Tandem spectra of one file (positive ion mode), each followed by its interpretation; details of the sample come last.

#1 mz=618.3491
strong (>30%): 111.0441 [C6H7O2+] 129.0546 147.0653 183.1017 [C10H15O3+] 201.1122 [C10H17O4+]
medium (5-30%): 83.0493 [C5H7O+] 101.0598 [C5H9O2+] 143.0704 [C7H11O3+] 161.0810 [C7H13O4+] 169.1225 [C10H17O2+] 215.1280 [C11H19O4+] 255.1592 [C14H23O4+] 329.1597 [C16H25O7+] 401.2174 [C20H33O8+]
Annotation?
Likely (AA-BD)3 cyclic, O=C1CCCCC(=O)OCCCCOC(=O)CCCCC(=O)OCCCCOC(=O)CCCCC(=O)OCCCCO1 (C30H48O12, [M+NH4]+). Class: Carboxylic acids and derivatives. Retention 638 s.
Ranked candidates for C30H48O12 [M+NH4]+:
(AA-BD)3 cyclic, O=C1CCCCC(=O)OCCCCOC(=O)CCCCC(=O)OCCCCOC(=O)CCCCC(=O)OCCCCO1 79%
not listed 21%

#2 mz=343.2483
strong (>30%): 81.0701 [C6H9+] 83.0857 [C6H11+] 95.0856 [C7H11+] 97.1012 [C7H13+] 105.0336 [C7H5O+] 109.1013 [C8H13+] 121.1012 [C9H13+] 123.1169 [C9H15+] 163.0755 [C10H11O2+] 263.2375 [C18H31O+] 281.2478 [C18H33O2+] 298.2281 298.2743
medium (5-30%): 245.2263 [C18H29+]
What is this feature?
Best ion formula, uncertain: C19H35O5+. Retention 639 s.

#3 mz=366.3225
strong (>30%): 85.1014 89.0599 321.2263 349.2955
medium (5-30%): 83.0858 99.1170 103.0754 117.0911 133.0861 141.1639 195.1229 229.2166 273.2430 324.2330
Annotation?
Losses from the precursor: NH3 to 349.2955. Low-mass fragments fit 141.1639 C10H21+, 133.0861 C6H13O3+, 117.0911 C6H13O2+, 103.0754 C5H11O2+, 99.1170 C7H15+, 89.0599 C4H9O2+, 85.1014 C6H13+, 83.0858 C6H11+. Often a marker: 133.0861 (polyethylene glycol unit), 89.0599 (polyethylene glycol unit); isomers are possible. No confident formula. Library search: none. Retention 641 s.

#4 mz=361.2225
strong (>30%): 129.0183 [C5H5O4+] 185.0811 [C9H13O4+]
medium (5-30%): 111.0442 [C6H7O2+] 129.0547 143.0705 [C7H11O3+] 157.0134 [C6H5O5+] 161.0811 [C7H13O4+] 215.1279 [C11H19O4+]
weak (<5%): 95.0856 109.1013 111.0077 [C5H3O3+] 115.0755 [C6H11O2+] 139.0028 201.1121
Best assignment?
Likely Tributyl citrate, CCCCOC(=O)CC(O)(CC(=O)OCCCC)C(=O)OCCCC (C18H32O7, [M+H]+). Class: Carboxylic acids and derivatives. Retention 638 s.
Ranked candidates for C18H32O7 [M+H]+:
Tributyl citrate, CCCCOC(=O)CC(O)(CC(=O)OCCCC)C(=O)OCCCC 73%
tris(2-methylpropyl) 2-hydroxypropane-1,2,3-tricarboxylate, CC(C)COC(=O)CC(O)(CC(=O)OCC(C)C)C(=O)OCC(C)C 6%
dibutyl 2-(1-butylperoxyethenyl)-2-hydroxybutanedioate, C=C(OOCCCC)C(O)(CC(=O)OCCCC)C(=O)OCCCC 5%
not listed 16%

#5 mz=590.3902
strong (>30%): 156.1022 [C8H14NO2+] 157.1057
medium (5-30%): 95.0856 [C7H11+] 101.0598 [C5H9O2+] 111.0441 [C6H7O2+] 129.0547 147.0655 199.1693 [C12H23O2+] 201.1121 [C10H17O4+] 212.1647 [C12H22NO2+] 213.1677 215.1277 [C11H19O4+] 291.1961 [C18H27O3+] 401.2172 [C20H33O8+]
What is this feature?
Best ion formula, uncertain: C30H56NO10+. A better scan would help confirm this. Retention 639 s.

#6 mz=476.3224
strong (>30%): 101.0598 [C5H9O2+] 111.0442 [C6H7O2+] 129.0547 147.0653 201.1123 [C10H17O4+] 313.2378 [C18H33O4+]
medium (5-30%): 83.0494 [C5H7O+] 83.0857 [C6H11+] 115.0754 [C6H11O2+] 143.0704 [C7H11O3+] 161.0810 [C7H13O4+] 183.1017 [C10H15O3+] 241.1801 [C14H25O3+] 441.3222
Identity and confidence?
Tentatively 9-[6-(8-carboxyoctoxy)-6-oxohexanoyl]oxynonanoic acid, O=C(O)CCCCCCCCOC(=O)CCCCC(=O)OCCCCCCCCC(=O)O or a related isomer (C24H42O8, [M+NH4]+). Retention 638 s.

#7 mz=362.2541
strong (>30%): 129.0183 [C5H5O4+] 130.0218 185.0810 [C9H13O4+] 185.1538 [C11H21O2+]
medium (5-30%): 111.0441 [C6H7O2+] 115.0755 [C6H11O2+] 129.0547 143.0704 [C7H11O3+] 155.0704 [C8H11O3+] 161.0810 [C7H13O4+] 173.0810 [C8H13O4+] 186.0844 317.1932 345.1548
Identity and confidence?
C18H36NO6+; most likely C18H32O6 as [M+NH4]+. No structure assigned. Class: Fatty Acyls. A better scan would help confirm this. Retention 637 s.

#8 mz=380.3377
strong (>30%): 85.1013 [C6H13+] 89.0598 133.0860 195.1228 [C8H19O5+] 363.3108 [C20H43O5+] 380.3321
medium (5-30%): 107.0704 [C4H11O3+] 151.0966 [C6H15O4+] 177.1123 277.2166 309.2428
weak (<5%): 97.1013 [C7H13+] 111.1169 [C8H15+] 113.0962
What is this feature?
Likely 3,6,9,12-Tetraoxatetracosan-1-ol, CCCCCCCCCCCCOCCOCCOCCOCCO or a close isomer (C20H42O5, [M+NH4]+). Class: Organooxygen compounds. Retention 644 s.
Ranked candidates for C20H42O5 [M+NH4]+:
3,6,9,12-Tetraoxatetracosan-1-ol, CCCCCCCCCCCCOCCOCCOCCOCCO 83%
2-[2-[2-[2-(3-methylundecoxy)ethoxy]ethoxy]ethoxy]ethanol, CCCCCCCCC(C)CCOCCOCCOCCOCCO 6%
not listed 11%

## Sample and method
Source given for the study: environmental samples
Acquired on: Q Exactive
Study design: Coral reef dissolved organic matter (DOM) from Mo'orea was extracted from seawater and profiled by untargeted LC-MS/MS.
Method: Q Exactive LC-MS/MS, PPL extract
Material: seawater DOM (PPL extract)
Setting: coral reef, Mo'orea
Data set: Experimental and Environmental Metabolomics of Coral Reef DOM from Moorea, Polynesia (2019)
